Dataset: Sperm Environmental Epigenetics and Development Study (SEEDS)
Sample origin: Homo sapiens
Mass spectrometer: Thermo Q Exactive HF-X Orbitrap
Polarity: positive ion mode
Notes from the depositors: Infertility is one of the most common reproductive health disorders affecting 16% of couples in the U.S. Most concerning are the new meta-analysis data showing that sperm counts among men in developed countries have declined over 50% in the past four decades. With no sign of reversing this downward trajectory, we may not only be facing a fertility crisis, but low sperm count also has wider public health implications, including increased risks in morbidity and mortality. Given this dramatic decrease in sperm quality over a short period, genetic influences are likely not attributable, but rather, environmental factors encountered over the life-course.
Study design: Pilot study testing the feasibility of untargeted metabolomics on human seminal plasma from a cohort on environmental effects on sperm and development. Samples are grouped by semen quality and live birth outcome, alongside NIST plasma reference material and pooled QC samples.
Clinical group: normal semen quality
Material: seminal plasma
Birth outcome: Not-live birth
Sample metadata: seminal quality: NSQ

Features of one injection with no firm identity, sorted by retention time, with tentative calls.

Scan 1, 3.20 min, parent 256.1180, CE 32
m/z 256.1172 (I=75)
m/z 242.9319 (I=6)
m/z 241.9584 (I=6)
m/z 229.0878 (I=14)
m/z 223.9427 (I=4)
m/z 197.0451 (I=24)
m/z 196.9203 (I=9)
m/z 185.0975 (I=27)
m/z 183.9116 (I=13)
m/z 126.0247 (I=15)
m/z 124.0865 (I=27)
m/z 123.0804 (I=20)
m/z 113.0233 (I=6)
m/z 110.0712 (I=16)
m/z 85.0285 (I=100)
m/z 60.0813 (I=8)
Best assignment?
Ion formula probably C12H18NO5+. The spectrum may be mixed.

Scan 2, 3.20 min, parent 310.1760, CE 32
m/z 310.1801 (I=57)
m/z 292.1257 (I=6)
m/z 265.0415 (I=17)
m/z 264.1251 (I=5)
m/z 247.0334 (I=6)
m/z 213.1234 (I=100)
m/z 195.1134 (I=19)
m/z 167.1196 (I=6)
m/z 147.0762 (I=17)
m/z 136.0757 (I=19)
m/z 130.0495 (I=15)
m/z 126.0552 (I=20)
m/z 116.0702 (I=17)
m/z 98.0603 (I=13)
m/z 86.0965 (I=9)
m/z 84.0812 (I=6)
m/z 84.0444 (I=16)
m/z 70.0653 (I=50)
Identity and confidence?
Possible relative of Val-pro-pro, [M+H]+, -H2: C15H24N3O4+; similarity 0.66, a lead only. Tentative formulas, best first: C15H24N3O4+ (76% of fragment height). The first would be C15H23N3O4 as [M+H]+. Fragments with one fitting formula: 147.0762 C5H11N2O3+, 136.0757 C8H10NO+, 130.0495 C5H8NO3+, 126.0552 C6H8NO2+, 116.0702 C5H10NO2+, 98.0603 C5H8NO+, 84.0444 C4H6NO+, 70.0653 C4H8N+. The spectrum may be mixed.

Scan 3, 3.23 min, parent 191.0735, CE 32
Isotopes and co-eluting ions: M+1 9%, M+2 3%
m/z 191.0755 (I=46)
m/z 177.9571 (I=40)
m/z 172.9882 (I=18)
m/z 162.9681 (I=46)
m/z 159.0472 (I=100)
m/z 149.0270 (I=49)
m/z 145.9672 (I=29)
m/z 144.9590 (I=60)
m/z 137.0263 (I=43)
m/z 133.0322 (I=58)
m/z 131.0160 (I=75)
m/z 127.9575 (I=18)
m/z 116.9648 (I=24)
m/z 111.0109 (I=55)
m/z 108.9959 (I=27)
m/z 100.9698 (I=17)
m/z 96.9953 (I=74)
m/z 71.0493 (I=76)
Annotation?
Tentative formulas, best first: C8H15O3S+ (59% of fragment height). Mass differences fit CH4O to 159.0472, C3H6 to 149.0270. Fragments with one fitting formula: 71.0493 C4H7O+.

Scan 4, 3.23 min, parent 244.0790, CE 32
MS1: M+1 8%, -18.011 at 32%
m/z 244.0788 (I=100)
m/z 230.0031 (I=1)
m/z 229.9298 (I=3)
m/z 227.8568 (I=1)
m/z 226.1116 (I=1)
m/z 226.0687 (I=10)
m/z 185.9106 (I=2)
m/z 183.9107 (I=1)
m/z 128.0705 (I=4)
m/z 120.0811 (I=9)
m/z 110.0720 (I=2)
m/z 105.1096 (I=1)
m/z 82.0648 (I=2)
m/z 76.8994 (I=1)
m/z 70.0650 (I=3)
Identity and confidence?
Ion formula probably C8H15NNaO6+.

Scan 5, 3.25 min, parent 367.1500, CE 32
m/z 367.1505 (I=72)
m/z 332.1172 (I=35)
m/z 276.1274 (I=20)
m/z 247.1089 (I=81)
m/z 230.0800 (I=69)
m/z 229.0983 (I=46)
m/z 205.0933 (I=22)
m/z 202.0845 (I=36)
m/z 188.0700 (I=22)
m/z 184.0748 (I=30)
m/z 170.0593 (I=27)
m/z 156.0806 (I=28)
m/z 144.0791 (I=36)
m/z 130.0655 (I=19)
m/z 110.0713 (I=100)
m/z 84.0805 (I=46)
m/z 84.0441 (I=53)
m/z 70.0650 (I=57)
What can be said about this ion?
Composition C17H23N2O7+; not identified further. This scan alone may not settle the call. The spectrum may be mixed.

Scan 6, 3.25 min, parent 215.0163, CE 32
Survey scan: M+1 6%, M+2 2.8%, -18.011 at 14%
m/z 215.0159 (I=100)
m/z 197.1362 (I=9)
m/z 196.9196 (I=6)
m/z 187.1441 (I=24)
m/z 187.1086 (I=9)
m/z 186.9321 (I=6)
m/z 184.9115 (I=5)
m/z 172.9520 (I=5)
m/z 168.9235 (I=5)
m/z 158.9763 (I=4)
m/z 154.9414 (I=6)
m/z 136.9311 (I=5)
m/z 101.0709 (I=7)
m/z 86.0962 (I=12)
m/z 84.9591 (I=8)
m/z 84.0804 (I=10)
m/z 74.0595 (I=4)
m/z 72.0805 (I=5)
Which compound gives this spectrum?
Not annotated.

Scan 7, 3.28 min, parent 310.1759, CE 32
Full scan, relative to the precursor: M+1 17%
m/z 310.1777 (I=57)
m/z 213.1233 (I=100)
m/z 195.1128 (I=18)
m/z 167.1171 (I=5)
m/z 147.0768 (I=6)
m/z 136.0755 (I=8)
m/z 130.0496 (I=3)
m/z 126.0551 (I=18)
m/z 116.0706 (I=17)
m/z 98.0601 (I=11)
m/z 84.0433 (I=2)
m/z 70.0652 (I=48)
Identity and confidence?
Likely Pro-Pro-Pro, O=C(O)C1CCCN1C(=O)C1CCCN1C(=O)C1CCCN1 or a close isomer (C15H23N3O4, [M+H]+). Class: Polypeptides.
Candidates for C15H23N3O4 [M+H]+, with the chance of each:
Pro-Pro-Pro, O=C(O)C1CCCN1C(=O)C1CCCN1C(=O)C1CCCN1 0.78
something else 0.22

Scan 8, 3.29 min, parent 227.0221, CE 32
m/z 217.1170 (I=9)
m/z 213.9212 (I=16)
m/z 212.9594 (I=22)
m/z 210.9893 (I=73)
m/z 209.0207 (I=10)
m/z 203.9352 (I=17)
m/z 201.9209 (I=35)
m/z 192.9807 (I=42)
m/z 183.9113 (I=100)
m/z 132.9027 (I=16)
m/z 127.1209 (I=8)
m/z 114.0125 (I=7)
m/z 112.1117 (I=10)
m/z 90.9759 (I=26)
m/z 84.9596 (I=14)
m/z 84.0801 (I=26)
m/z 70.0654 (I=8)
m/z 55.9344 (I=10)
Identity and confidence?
Reads as inorganic or metal-containing ion. The spectrum may be mixed.
